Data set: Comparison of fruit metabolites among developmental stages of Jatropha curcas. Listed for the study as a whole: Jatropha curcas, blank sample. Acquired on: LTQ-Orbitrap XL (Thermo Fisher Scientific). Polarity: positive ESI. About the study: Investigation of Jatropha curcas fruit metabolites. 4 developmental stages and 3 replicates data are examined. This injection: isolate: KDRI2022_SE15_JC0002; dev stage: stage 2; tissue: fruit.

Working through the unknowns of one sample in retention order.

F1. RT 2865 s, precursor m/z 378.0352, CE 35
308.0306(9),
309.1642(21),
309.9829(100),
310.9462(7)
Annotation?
Likely inorganic or metal-containing ion. A better scan would help confirm this.

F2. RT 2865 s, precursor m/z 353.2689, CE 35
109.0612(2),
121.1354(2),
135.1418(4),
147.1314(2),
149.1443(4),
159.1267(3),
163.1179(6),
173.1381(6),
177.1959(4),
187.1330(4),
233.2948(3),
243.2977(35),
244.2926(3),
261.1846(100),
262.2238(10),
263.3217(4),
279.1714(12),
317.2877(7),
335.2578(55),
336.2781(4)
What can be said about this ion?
Ion formula probably C21H37O4+. Another ion of the same compound would help confirm this. Much of the strong signal is not assigned to this ion.

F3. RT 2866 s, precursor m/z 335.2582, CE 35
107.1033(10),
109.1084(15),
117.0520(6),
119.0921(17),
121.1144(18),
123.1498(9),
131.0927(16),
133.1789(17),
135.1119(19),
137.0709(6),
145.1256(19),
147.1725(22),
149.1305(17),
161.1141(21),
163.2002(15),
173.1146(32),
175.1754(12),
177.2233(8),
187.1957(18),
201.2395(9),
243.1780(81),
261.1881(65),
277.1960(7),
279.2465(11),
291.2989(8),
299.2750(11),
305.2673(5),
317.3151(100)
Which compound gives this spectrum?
Ion formula probably C21H35O3+. A better scan would help confirm this. Much of the strong signal is not assigned to this ion.

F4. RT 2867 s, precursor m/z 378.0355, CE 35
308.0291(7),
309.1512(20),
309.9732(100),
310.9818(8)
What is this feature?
Likely inorganic or metal-containing ion. A better scan would help confirm this.

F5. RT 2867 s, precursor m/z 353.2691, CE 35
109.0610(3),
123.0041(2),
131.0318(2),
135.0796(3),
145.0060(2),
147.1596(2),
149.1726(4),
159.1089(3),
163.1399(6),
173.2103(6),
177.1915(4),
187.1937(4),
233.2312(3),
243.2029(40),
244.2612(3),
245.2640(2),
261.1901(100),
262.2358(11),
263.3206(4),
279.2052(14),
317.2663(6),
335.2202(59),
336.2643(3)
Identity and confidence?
Ion formula probably C21H37O4+. Another ion of the same compound would help confirm this. Much of the strong signal is not assigned to this ion.

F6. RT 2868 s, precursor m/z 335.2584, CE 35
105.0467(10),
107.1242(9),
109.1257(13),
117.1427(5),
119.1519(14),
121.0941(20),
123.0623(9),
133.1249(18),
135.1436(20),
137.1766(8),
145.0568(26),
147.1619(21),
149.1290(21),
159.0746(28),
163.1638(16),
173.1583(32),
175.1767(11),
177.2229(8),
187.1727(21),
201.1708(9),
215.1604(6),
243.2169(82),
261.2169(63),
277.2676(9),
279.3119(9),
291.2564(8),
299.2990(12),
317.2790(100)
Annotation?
Ion formula probably C21H35O3+. A better scan would help confirm this. Much of the strong signal is not assigned to this ion.

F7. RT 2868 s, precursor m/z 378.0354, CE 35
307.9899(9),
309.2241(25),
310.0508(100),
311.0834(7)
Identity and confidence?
Likely inorganic or metal-containing ion. A better scan would help confirm this.

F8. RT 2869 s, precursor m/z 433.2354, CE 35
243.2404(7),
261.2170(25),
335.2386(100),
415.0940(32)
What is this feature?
Ion formula probably C21H38O7P+. A better scan would help confirm this. Much of the strong signal is not assigned to this ion.

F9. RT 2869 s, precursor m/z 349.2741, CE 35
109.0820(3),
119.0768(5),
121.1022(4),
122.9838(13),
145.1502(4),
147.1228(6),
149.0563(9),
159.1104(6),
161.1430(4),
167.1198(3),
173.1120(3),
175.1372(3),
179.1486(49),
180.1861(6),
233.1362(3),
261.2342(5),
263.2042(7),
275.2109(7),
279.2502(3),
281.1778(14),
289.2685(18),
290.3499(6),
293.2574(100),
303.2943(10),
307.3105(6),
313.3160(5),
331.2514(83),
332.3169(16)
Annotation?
Ion formula probably C22H37O3+. A better scan would help confirm this. Much of the strong signal is not assigned to this ion.

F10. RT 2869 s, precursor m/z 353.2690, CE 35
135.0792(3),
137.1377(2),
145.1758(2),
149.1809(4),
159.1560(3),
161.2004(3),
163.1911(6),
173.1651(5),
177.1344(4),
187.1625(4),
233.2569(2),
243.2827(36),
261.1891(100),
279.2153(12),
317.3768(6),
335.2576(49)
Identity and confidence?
Ion formula probably C21H37O4+. Another ion of the same compound would help confirm this. Much of the strong signal is not assigned to this ion.

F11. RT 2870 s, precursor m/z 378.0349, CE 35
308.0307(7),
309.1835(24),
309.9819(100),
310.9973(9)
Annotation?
Likely inorganic or metal-containing ion. A better scan would help confirm this.

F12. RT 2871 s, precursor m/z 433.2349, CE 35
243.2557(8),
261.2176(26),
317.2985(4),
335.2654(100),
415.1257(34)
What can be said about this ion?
Ion formula probably C21H38O7P+. A better scan would help confirm this. Much of the strong signal is not assigned to this ion.

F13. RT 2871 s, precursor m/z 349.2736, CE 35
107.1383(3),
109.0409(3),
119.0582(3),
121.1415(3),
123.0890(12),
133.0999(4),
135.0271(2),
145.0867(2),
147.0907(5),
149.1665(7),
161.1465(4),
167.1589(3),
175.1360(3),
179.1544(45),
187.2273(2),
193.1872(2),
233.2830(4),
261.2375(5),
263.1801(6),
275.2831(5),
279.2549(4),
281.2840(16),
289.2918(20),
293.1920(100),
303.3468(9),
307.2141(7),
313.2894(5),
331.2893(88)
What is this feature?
Ion formula probably C22H37O3+. A better scan would help confirm this. Much of the strong signal is not assigned to this ion.

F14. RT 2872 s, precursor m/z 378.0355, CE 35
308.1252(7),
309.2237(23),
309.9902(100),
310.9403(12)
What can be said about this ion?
Likely inorganic or metal-containing ion. A better scan would help confirm this.

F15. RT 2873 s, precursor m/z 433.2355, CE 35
173.0731(2),
243.2404(7),
261.1945(26),
317.3004(4),
335.2320(100) [C17H36O4P+ (loss of C4H2O3)],
415.0790(34)
What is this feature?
Ion formula probably C21H38O7P+. A better scan would help confirm this.

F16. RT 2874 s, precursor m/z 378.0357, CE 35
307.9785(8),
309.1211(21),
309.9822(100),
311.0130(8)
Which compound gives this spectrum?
Likely inorganic or metal-containing ion. A better scan would help confirm this.

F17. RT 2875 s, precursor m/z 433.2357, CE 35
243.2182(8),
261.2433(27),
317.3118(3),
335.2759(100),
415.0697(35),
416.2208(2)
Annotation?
Ion formula probably C21H38O7P+. A better scan would help confirm this. Much of the strong signal is not assigned to this ion.

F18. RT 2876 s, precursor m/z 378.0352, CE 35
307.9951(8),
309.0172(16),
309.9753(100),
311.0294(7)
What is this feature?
Likely inorganic or metal-containing ion. A better scan would help confirm this.

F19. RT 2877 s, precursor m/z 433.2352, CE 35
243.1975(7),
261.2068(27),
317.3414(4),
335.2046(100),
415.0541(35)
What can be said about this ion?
Ion formula probably C21H38O7P+. A better scan would help confirm this.
